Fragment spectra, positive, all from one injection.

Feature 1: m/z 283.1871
[70.065, 100] C4H8N+;[89.059, 24];[112.086, 21] C5H10N3+;[113.115, 12];[127.086, 23] C6H11N2O+;[168.909, 11];[169.107, 12] C7H13N4O+;[192.862, 10];[219.156, 11] C7H19N6O2+ loss of C5H4;[229.289, 11];[268.823, 12];[283.187, 48] precursor
Assignment: Likely formula C12H22N6O2 ([M+H]+, ion C12H23N6O2+). Likely class: Carboxylic acids and derivatives. tR 10.6 min. CE 35.

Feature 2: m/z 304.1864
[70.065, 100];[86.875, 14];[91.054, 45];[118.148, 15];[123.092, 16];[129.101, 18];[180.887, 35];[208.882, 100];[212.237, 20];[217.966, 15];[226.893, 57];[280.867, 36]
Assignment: Unknown. The spectrum may be mixed. tR 10.6 min. CE 35.

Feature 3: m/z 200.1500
[57.070, 76] C4H9+;[70.065, 100] C4H8N+;[74.096, 16] C4H12N+;[150.975, 15];[155.113, 13]
Assignment: Tentative composition C8H18N5O+. The spectrum may be mixed. tR 10.6 min. CE 35.

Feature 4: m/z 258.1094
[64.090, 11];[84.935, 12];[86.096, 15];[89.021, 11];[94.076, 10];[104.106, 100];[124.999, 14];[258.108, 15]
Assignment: Candidate ion formulas, none certain: C8H21NO6P+ (57% of fragment height). tR 10.6 min. CE 35.

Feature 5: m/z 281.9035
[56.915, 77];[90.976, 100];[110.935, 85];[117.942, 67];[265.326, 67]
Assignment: Reads as inorganic or metal-containing ion. tR 10.7 min. CE 35.

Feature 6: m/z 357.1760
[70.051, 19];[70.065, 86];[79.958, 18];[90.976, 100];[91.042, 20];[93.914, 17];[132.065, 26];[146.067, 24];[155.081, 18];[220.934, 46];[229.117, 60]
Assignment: The ion is C15H25N4O6+. This scan alone may not settle the call. tR 10.7 min. CE 35.

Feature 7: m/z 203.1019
[55.965, 9];[86.059, 41] C4H8NO+;[100.875, 9];[130.868, 9];[132.065, 100] C5H10NO3+ loss of C3H5NO;[161.912, 9];[187.215, 10]
Assignment: Tentatively H-Ala-Hyp-OH, CC(N)C(=O)N1CC(O)CC1C(=O)O or a related isomer (C8H14N2O4, [M+H]+). Likely class: Carboxylic acids and derivatives. The spectrum may be mixed. tR 10.7 min. CE 35.
Candidates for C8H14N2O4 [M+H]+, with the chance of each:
H-Ala-Hyp-OH, CC(N)C(=O)N1CC(O)CC1C(=O)O, p=0.61
something else, p=0.39

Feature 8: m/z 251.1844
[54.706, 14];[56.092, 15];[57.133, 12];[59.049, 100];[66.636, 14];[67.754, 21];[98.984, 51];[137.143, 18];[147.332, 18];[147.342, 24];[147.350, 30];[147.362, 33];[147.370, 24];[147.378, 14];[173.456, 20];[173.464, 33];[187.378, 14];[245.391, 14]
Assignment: Tentative composition C12H27O5+. Much of the strong signal is not assigned to this ion. tR 10.7 min. CE 35.

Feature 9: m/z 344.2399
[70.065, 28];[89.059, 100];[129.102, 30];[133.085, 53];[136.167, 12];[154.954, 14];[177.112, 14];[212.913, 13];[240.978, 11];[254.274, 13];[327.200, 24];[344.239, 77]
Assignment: No annotation. The spectrum may be mixed. tR 10.7 min. CE 35.

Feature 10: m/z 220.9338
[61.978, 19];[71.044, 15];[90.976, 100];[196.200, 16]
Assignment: Reads as inorganic or metal-containing ion. tR 10.7 min. CE 35.

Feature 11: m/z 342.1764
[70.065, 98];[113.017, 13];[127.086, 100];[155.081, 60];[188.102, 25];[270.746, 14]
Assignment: Not annotated. tR 10.7 min. CE 35.

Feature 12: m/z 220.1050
[56.001, 12];[133.036, 70] C5H6N2NaO+ loss of C4H9NO;[138.102, 18] C7H12N3+ loss of C2H3NaO2;[146.068, 100] C6H9N3Na+ loss of C3H6O2;[161.092, 25];[220.105, 25] precursor
Assignment: Tentatively Hercynine, C[N+](C)(C)C(Cc1cnc[nH]1)C(=O)[O-] (C9H15N3O2, [M+Na]+). Likely class: Carboxylic acids and derivatives. tR 10.7 min. CE 35.
Candidates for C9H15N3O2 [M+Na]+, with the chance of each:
Hercynine, C[N+](C)(C)C(Cc1cnc[nH]1)C(=O)[O-], p=0.57
something else, p=0.43

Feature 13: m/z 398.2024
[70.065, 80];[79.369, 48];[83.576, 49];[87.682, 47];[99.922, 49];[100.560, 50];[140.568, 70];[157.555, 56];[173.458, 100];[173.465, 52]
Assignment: Tentative composition C17H28N5O6+. This ion alone may not settle the call. Much of the strong signal is not assigned to this ion. The spectrum may be mixed. tR 10.7 min. CE 35.

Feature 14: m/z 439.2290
[70.065, 88] C4H8N+;[76.944, 16];[115.086, 30] C5H11N2O+;[127.086, 100] C6H11N2O+;[144.974, 19];[155.081, 56] C7H11N2O2+;[225.758, 19];[251.967, 17];[315.005, 19];[325.148, 24];[349.904, 20];[439.230, 55] precursor
Assignment: Tentative composition C19H31N6O6+. This ion alone may not settle the call. tR 10.7 min. CE 35.

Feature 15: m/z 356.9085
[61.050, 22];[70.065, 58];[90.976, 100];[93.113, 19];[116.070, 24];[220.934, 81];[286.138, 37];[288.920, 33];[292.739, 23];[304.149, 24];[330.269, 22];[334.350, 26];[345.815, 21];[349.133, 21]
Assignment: Not annotated. tR 10.7 min. CE 35.

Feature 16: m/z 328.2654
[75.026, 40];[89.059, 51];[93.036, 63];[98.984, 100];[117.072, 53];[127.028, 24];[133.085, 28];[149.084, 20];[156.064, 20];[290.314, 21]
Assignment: No annotation. The spectrum may be mixed. tR 10.7 min. CE 35.

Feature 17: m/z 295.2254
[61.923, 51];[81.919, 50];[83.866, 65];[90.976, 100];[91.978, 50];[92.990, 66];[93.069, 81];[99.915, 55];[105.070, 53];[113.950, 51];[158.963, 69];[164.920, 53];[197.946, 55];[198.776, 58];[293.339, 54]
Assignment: Tentative composition C18H31O3+. This scan alone may not settle the call. Much of the strong signal is not assigned to this ion. tR 10.7 min. CE 35.

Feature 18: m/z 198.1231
[60.080, 20] C3H10N+ protonated trimethylamine;[68.049, 10] C4H6N+;[95.060, 100] C5H7N2+;[154.133, 25] C8H16N3+ loss of CO2;[198.123, 5] precursor
Assignment: [M+H]+ of C9H15N3O2, probably Hercynine, C[N+](C)(C)C(Cc1cnc[nH]1)C(=O)[O-]. Likely class: Carboxylic acids and derivatives. tR 10.7 min. CE 35.
Candidates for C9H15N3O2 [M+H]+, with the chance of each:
Hercynine, C[N+](C)(C)C(Cc1cnc[nH]1)C(=O)[O-], p=0.71
something else, p=0.29

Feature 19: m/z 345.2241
[70.065, 60] C4H8N+;[112.087, 18] C5H10N3+;[232.140, 21] C8H18N5O3+;[287.215, 13];[328.197, 13];[345.224, 100] precursor
Assignment: Likely formula C14H28N6O4 ([M+H]+, ion C14H29N6O4+). This scan alone may not settle the call. tR 10.8 min. CE 35.

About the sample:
Organism or sample type: Homo sapiens
Mass spectrometer: Obitrap ID-X Tribrid
Decomposition stage: Skeletonised
Material: tibial bone
Method: HILIC, positive ESI, metabolomics
Time: 790 days post-mortem
Clinical group: deceased body donor
Data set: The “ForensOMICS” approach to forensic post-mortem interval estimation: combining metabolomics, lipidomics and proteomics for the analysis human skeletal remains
